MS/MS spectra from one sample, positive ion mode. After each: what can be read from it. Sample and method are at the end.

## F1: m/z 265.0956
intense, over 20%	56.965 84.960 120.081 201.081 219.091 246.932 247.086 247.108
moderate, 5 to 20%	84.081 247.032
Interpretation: Neutral losses: H2O to 247.086, CH2O2 to 219.091, CH2O2 + H2O to 201.081. By mass alone: 120.081 C8H10N+, 84.081 C5H10N+. Often a marker: 120.081 (phenylalanine immonium), 84.081 (lysine or pipecolate immonium); isomers are possible. No confident formula. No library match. Retention time: 1.1 min.

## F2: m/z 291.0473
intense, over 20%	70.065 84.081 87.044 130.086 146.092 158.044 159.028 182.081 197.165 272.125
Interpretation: By mass alone: 130.086 C6H12NO2+, 87.044 C4H7O2+, 84.081 C5H10N+, 70.065 C4H8N+. Often a marker: 84.081 (lysine or pipecolate immonium), 70.065 (proline immonium); isomers are possible. No confident formula. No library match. Retention time: 0.3 min.

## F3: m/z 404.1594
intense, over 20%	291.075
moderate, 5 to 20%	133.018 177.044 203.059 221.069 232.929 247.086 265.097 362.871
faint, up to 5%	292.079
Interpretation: No confident formula. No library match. Retention time: 0.9 min.

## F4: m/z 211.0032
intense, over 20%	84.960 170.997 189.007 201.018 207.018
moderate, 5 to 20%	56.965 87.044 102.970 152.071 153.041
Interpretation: No confident formula. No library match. Retention time: 0.4 min.

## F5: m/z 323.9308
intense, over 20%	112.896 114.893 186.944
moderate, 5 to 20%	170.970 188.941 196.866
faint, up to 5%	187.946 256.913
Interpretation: Likely inorganic or metal-containing ion. Retention time: 0.2 min.

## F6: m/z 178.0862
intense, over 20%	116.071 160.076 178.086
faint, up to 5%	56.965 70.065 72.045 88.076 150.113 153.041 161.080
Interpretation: Likely formula C10H11NO2 ([M+H]+, ion C10H12NO2+). Retention time: 0.4 min.

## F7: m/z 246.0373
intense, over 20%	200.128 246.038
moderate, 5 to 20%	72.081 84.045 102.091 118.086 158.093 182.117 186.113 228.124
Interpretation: Composition C10H9NNaO5+; not identified further. This ion alone may not settle the call. Retention time: 0.4 min.

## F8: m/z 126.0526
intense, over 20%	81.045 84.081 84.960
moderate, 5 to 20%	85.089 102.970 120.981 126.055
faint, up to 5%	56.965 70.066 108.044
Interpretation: Likely inorganic or metal-containing ion. A better scan would help confirm this. Retention time: 0.3 min.

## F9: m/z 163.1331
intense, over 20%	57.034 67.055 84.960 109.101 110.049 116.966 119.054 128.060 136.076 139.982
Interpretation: Likely formula C8H18O3 ([M+H]+, ion C8H19O3+). Much of the strong signal is not assigned to this ion. Retention time: 1.1 min.

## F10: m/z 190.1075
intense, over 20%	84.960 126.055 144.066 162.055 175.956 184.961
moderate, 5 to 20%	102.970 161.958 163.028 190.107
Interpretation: Composition C8H16NO4+; not identified further. Much of the strong signal is not assigned to this ion. Retention time: 1.1 min.

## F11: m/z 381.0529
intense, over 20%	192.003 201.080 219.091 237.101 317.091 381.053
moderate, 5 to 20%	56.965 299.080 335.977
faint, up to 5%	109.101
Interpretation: Candidate ion formulas, none certain: C11H17N4O7S2+ 0.20. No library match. Retention time: 0.6 min.

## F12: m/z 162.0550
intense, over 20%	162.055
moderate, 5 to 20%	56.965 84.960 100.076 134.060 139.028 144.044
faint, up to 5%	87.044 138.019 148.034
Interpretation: Likely formula C9H7NO2 ([M+H]+, ion C9H8NO2+). Retention time: 0.4 min.

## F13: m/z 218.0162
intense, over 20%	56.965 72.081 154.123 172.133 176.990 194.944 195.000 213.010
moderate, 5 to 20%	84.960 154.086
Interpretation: No confident formula. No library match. Retention time: 1.0 min.

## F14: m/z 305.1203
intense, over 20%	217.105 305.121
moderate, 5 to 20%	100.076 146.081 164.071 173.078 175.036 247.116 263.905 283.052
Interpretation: By mass alone: 146.081 C6H12NO3+, 100.076 C5H10NO+. No confident formula. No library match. Retention time: 1.0 min.

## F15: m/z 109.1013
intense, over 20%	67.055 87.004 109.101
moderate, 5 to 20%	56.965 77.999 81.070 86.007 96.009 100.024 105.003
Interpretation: Composition C8H13+; not identified further. A better scan would help confirm this. Much of the strong signal is not assigned to this ion. Retention time: 1.0 min.

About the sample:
Organism or sample type: Homo sapiens
MS platform: Q Exactive
Study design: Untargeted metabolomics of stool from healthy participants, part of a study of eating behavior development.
Clinical group: healthy
Extract: ethanol-water (9:1)
Method: C18 RP-UHPLC, Q Exactive, positive mode
Material: stool
Title: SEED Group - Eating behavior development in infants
Tags: Metabolomics
